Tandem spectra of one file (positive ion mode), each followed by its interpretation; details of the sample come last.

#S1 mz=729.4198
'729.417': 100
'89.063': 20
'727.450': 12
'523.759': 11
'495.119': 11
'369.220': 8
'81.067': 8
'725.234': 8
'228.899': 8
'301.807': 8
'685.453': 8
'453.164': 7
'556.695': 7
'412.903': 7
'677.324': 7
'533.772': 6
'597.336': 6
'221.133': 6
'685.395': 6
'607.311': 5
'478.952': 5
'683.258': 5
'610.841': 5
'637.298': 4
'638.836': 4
Composition C36H66KO12+; not identified further. This ion alone may not settle the call. Retention time: 630 s.

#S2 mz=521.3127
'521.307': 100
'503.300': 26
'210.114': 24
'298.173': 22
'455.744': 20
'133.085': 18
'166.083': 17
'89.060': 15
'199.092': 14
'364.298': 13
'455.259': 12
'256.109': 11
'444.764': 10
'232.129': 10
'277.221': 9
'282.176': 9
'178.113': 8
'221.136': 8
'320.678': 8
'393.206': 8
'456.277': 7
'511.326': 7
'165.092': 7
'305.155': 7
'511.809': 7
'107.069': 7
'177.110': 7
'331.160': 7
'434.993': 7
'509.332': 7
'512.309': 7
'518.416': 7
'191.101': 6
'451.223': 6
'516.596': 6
Mass differences fit H2O to 503.300. Small ions: 107.069 C4H11O3+, 89.060 C4H9O2+. No confident formula. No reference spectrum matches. Retention time: 777 s.

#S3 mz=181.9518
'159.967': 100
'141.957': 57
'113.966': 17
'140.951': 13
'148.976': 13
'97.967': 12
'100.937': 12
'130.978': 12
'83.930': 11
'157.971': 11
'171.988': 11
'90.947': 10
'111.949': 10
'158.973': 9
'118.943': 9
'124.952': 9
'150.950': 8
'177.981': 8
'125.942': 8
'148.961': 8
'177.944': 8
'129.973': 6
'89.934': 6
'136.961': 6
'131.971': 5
Likely inorganic or metal-containing ion. This scan alone may not settle the call. (p = 0.78). Retention time: 901 s.

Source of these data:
Sample origin: Citrus sinensis
Instrument: maXis 4G
Material: leaf
Extract: ethanol (100%)
Title: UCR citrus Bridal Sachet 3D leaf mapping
Tags: citrus, orange, HLB, greening, leaf
